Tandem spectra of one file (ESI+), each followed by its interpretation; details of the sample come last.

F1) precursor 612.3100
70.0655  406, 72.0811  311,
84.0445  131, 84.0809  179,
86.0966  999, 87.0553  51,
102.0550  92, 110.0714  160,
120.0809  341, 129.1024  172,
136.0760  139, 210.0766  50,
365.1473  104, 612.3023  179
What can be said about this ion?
Small ions: 136.0760 C8H10NO+, 129.1024 C6H13N2O+, 120.0809 C8H10N+, 110.0714 C5H8N3+, 102.0550 C4H8NO2+, 87.0553 C3H7N2O+, 86.0966 C5H12N+, 84.0809 C5H10N+, 84.0445 C4H6NO+, 72.0811 C4H10N+, 70.0655 C4H8N+. Eluted at 228 s.

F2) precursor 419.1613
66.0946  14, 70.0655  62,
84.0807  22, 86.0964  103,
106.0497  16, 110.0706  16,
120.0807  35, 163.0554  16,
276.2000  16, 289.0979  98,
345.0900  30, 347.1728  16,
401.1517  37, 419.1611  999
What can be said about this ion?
C19H28N2NaO5S+; most likely C19H28N2O5S as [M+Na]+. No structure assigned. A better scan would help confirm this. Confidence 0.89. Eluted at 228 s.
Ranked candidates for C19H28N2O5S [M+Na]+: CC(C)(CO)C(O)C(=O)NCCC(=O)NCCSC(=O)Cc1ccccc1 (in silico) (0.17); other (0.83)
Peak formulas, by exact mass: 70.0655 C4H8N+; 84.0807 C5H10N+; 86.0964 C5H12N+; 106.0497 C3H8NO3+; 120.0807 C8H10N+; 163.0554 C8H12NaS+; 289.0979 C13H18N2NaO2S+ loss of C6H10O3; 345.0900 C15H18N2NaO4S+ loss of C4H10O; 347.1728 C19H25NO5+•; 401.1517 C19H26N2NaO4S+ loss of H2O; 419.1611 C19H28N2NaO5S+ (precursor)

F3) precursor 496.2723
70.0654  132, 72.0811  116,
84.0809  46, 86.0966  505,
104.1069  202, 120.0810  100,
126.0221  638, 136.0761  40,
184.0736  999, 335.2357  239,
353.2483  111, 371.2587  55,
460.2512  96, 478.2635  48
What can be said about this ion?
Tentative formulas, best first: C26H42NO6S+ (92% of fragment height). Under C26H42NO6S+: fragments: 478.2635 C26H40NO5S+, 460.2512 C26H38NO4S+, 371.2587 C24H35O3+, 353.2483 C24H33O2+, 335.2357 C24H31O+, 136.0761 C8H10NO+, 126.0221 C2H8NO3S+, 120.0810 C8H10N+, 104.1069 C5H14NO+, 86.0966 C5H12N+, 84.0809 C5H10N+, 72.0811 C4H10N+, 70.0654 C4H8N+. Eluted at 229 s.

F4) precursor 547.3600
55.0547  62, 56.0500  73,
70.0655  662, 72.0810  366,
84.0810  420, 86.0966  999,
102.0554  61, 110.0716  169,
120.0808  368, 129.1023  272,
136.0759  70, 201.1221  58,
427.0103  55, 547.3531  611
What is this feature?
Ion formula probably C30H48N3O6+. The selected precursor is its M+1 isotope peak. Confidence 0.59. Eluted at 229 s.

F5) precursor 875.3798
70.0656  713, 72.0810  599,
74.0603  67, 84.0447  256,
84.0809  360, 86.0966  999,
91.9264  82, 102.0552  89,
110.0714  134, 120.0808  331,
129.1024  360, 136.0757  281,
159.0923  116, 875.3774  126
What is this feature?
Small ions: 159.0923 C10H11N2+, 136.0757 C8H10NO+, 129.1024 C6H13N2O+, 120.0808 C8H10N+, 110.0714 C5H8N3+, 102.0552 C4H8NO2+, 86.0966 C5H12N+, 84.0809 C5H10N+, 84.0447 C4H6NO+, 74.0603 C3H8NO+, 72.0810 C4H10N+, 70.0656 C4H8N+. Eluted at 232 s.

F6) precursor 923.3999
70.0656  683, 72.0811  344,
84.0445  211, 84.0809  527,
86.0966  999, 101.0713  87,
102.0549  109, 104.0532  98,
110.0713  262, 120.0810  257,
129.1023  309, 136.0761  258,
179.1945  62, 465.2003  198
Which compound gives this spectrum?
Small ions: 136.0761 C8H10NO+, 129.1023 C6H13N2O+, 120.0810 C8H10N+, 110.0713 C5H8N3+, 102.0549 C4H8NO2+, 101.0713 C4H9N2O+, 86.0966 C5H12N+, 84.0809 C5H10N+, 84.0445 C4H6NO+, 72.0811 C4H10N+, 70.0656 C4H8N+. Eluted at 232 s.

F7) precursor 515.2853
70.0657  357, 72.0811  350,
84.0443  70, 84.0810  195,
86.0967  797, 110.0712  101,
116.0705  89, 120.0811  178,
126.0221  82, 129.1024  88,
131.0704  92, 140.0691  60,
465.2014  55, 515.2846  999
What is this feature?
Ion formula probably C26H44NO7S+. The selected precursor is its M+1 isotope peak. Confidence 0.83. Eluted at 233 s.

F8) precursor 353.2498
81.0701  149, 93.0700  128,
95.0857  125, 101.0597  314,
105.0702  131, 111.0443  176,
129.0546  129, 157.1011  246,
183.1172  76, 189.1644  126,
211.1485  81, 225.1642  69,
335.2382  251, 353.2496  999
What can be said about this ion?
Small ions: 111.0443 C6H7O2+, 105.0702 C8H9+, 101.0597 C5H9O2+, 95.0857 C7H11+, 93.0700 C7H9+, 81.0701 C6H9+. Eluted at 233 s.

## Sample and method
Sample origin: Mus musculus
Instrument: Q Exactive
Method: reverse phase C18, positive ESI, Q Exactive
Extract: methanol-water (1:1)
Material: caecum
Data set: ABX 3D Mouse Plates 1-16
